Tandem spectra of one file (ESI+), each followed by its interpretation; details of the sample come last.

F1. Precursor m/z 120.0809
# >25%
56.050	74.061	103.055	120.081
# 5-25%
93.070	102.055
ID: The ion is C8H10N+. It comes off at 342 s.

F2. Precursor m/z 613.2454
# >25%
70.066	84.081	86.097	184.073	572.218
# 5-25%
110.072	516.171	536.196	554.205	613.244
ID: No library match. Formula: undetermined. By mass alone: 110.072 C5H8N3+, 86.097 C5H12N+, 84.081 C5H10N+, 70.066 C4H8N+. Possible markers: 110.072 (histidine immonium), 84.081 (lysine or pipecolate immonium), 70.066 (proline immonium). It comes off at 343 s.

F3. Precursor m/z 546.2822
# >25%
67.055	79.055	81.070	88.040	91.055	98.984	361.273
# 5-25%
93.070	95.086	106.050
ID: Probably LPS 20:4, C26H44NO9P, as [M+H]+. Estimated probability 0.89. It comes off at 341 s.

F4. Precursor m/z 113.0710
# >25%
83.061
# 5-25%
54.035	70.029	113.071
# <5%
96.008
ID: C5H9N2O+; most likely C5H8N2O as [M+H]+. No structure assigned. Estimated probability 0.86. It comes off at 325 s.

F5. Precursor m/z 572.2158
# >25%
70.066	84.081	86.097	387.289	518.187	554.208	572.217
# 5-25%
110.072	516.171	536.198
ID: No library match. Formula: undetermined. Precursor loses H2O to 554.208, 2 H2O to 536.198, 3 H2O to 518.187. By mass alone: 86.097 C5H12N+, 84.081 C5H10N+, 70.066 C4H8N+. Possible markers: 86.097 (leucine or isoleucine immonium), 84.081 (lysine or pipecolate immonium), 70.066 (proline immonium). It comes off at 348 s.

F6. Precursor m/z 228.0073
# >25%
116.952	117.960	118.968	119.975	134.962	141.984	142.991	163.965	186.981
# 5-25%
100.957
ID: Likely inorganic or metal-containing ion. Estimated probability 0.80. It comes off at 340 s.

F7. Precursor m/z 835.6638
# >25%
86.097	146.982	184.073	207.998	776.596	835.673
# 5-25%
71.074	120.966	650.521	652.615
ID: C47H93N2NaO6P+; most likely C47H93N2O6P as [M+Na]+. No structure assigned. Class: Sphingolipids. Estimated probability 0.87. It comes off at 334 s.

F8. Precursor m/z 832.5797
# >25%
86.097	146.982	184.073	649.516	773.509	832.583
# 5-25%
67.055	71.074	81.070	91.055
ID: C46H84NNaO8P+; most likely C46H84NO8P as [M+Na]+. No structure assigned. Estimated probability 0.70. It comes off at 327 s.

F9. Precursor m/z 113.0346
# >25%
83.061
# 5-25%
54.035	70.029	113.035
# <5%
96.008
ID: C4H5N2O2+; most likely C4H4N2O2 as [M+H]+. No structure assigned. Some main peaks are unassigned, so the spectrum may be mixed. It comes off at 321 s.

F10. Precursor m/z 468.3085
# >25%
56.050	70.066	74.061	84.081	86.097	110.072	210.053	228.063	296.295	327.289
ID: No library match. Candidate ion formulas, none certain: C22H47NO7P+ 0.71. By mass alone: 86.097 C5H12N+, 84.081 C5H10N+, 74.061 C3H8NO+, 70.066 C4H8N+, 56.050 C3H6N+. Possible markers: 84.081 (lysine or pipecolate immonium), 70.066 (proline immonium). It comes off at 343 s.

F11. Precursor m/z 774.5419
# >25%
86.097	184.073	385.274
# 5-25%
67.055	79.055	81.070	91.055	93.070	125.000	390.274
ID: The ion is C45H77NO7P+. This scan alone may not settle the call. Estimated probability 0.90. It comes off at 328 s.

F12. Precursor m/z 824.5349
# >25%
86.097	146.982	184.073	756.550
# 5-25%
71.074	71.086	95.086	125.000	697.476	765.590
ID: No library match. Formula: undetermined. By mass alone: 95.086 C7H11+, 86.097 C5H12N+, 71.086 C5H11+. It comes off at 335 s.

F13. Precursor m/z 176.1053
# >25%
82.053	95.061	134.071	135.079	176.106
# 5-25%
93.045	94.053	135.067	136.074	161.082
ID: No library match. Formula: undetermined. By mass alone: 134.071 C7H8N3+. It comes off at 323 s.

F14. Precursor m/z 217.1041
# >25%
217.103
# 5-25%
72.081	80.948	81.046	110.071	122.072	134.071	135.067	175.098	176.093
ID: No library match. Formula: undetermined. By mass alone: 110.071 C5H8N3+. Possible markers: 110.071 (histidine immonium). It comes off at 316 s.

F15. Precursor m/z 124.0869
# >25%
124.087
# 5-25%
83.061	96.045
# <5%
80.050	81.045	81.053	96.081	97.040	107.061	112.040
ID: The ion is C6H10N3+. Estimated probability 1.00. It comes off at 338 s.

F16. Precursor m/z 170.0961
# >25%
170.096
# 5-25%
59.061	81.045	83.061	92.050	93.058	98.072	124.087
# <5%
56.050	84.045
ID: The ion is C12H12N+. It comes off at 323 s.

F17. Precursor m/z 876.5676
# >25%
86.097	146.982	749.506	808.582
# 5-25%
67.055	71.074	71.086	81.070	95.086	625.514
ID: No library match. Formula: undetermined. By mass alone: 95.086 C7H11+, 86.097 C5H12N+, 81.070 C6H9+, 71.086 C5H11+, 67.055 C5H7+. It comes off at 332 s.

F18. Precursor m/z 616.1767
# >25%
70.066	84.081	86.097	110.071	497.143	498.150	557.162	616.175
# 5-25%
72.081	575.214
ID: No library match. Formula: undetermined. By mass alone: 110.071 C5H8N3+, 86.097 C5H12N+, 84.081 C5H10N+, 72.081 C4H10N+, 70.066 C4H8N+. Possible markers: 110.071 (histidine immonium), 86.097 (leucine or isoleucine immonium), 84.081 (lysine or pipecolate immonium). It comes off at 350 s.

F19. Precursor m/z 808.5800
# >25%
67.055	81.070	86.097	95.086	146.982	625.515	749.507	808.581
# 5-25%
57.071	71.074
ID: Ion formula probably C44H84NNaO8P+. Class: Glycerophospholipids. Estimated probability 0.81. It comes off at 333 s.

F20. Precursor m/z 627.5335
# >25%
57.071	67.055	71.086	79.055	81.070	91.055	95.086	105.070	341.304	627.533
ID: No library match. Formula: undetermined. By mass alone: 105.070 C8H9+, 95.086 C7H11+, 91.055 C7H7+, 81.070 C6H9+, 79.055 C6H7+, 71.086 C5H11+, 67.055 C5H7+, 57.071 C4H9+. Possible markers: 91.055 (benzyl or tropylium). It comes off at 339 s.

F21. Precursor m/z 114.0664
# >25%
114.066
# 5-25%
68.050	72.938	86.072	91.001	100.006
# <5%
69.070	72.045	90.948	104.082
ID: The ion is C4H8N3O+. This scan alone may not settle the call. It comes off at 347 s.

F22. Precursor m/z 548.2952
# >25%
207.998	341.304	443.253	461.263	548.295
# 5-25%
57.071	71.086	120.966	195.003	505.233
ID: The ion is C24H48NNaO9P+. Estimated probability 0.98. It comes off at 335 s.

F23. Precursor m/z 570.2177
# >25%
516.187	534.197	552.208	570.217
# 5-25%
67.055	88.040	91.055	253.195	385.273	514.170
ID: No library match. Formula: undetermined. Precursor loses H2O to 552.208, 3 H2O to 516.187. By mass alone: 91.055 C7H7+, 88.040 C3H6NO2+, 67.055 C5H7+. It comes off at 349 s.

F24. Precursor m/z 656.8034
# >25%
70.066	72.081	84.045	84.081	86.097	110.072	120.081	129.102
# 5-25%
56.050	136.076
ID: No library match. Formula: undetermined. By mass alone: 120.081 C8H10N+, 110.072 C5H8N3+, 86.097 C5H12N+, 84.081 C5H10N+, 84.045 C4H6NO+, 72.081 C4H10N+, 70.066 C4H8N+, 56.050 C3H6N+. Possible markers: 120.081 (phenylalanine immonium), 110.072 (histidine immonium), 84.081 (lysine or pipecolate immonium). It comes off at 349 s.

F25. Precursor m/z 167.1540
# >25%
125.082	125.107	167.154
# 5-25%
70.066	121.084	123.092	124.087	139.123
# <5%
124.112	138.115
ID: Ion formula probably C10H19N2+. It comes off at 332 s.

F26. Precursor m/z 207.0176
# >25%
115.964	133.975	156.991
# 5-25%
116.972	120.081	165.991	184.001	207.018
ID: Likely inorganic or metal-containing ion. Estimated probability 0.80. It comes off at 347 s.

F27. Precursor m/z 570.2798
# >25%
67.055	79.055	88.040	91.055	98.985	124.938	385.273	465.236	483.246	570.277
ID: The ion is C28H45NO9P+. Estimated probability 1.00. It comes off at 337 s.

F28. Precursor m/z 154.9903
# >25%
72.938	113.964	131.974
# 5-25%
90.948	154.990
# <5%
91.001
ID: Likely inorganic or metal-containing ion. Estimated probability 0.80. It comes off at 346 s.

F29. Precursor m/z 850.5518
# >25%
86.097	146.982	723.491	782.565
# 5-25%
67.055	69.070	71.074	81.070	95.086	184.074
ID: Ion formula probably C45H82NNaO10P+. This ion alone may not settle the call. Estimated probability 0.51. It comes off at 334 s.

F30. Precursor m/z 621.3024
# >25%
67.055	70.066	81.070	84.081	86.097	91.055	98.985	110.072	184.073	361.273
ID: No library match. Formula: undetermined. By mass alone: 91.055 C7H7+, 86.097 C5H12N+, 84.081 C5H10N+, 81.070 C6H9+, 70.066 C4H8N+, 67.055 C5H7+. Possible markers: 91.055 (benzyl or tropylium), 84.081 (lysine or pipecolate immonium), 70.066 (proline immonium). It comes off at 343 s.

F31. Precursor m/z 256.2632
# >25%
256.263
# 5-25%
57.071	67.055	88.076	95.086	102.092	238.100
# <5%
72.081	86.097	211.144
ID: C16H34NO+; most likely C16H33NO as [M+H]+. No structure assigned. Estimated probability 0.80. It comes off at 343 s.
Possible structures for C16H33NO [M+H]+ (probability): Palmitamide, CCCCCCCCCCCCCCCC(N)=O: 0.21; none of these: 0.79

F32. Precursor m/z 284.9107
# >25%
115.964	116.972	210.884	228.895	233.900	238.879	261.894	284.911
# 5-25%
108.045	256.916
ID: Likely inorganic or metal-containing ion. Estimated probability 0.80. It comes off at 345 s.

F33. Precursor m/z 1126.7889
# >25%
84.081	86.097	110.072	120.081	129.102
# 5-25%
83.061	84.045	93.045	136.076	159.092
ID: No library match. Formula: undetermined. By mass alone: 159.092 C10H11N2+, 120.081 C8H10N+, 110.072 C5H8N3+, 93.045 C5H5N2+, 86.097 C5H12N+, 84.081 C5H10N+, 84.045 C4H6NO+, 83.061 C4H7N2+. Possible markers: 120.081 (phenylalanine immonium), 110.072 (histidine immonium), 84.081 (lysine or pipecolate immonium). It comes off at 348 s.

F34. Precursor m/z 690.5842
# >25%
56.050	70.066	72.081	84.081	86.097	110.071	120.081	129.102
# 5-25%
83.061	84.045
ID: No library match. Formula: undetermined. By mass alone: 120.081 C8H10N+, 110.071 C5H8N3+, 86.097 C5H12N+, 84.081 C5H10N+, 84.045 C4H6NO+, 72.081 C4H10N+, 70.066 C4H8N+, 56.050 C3H6N+. Possible markers: 120.081 (phenylalanine immonium), 110.071 (histidine immonium), 86.097 (leucine or isoleucine immonium). It comes off at 350 s.

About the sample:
Sample origin: Golden Syrian hamster
Instrument: Q Exactive Plus
Method: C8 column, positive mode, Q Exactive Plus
Material: gut
Treatment: antibiotics
Health: infected with Leishmania donovani
Data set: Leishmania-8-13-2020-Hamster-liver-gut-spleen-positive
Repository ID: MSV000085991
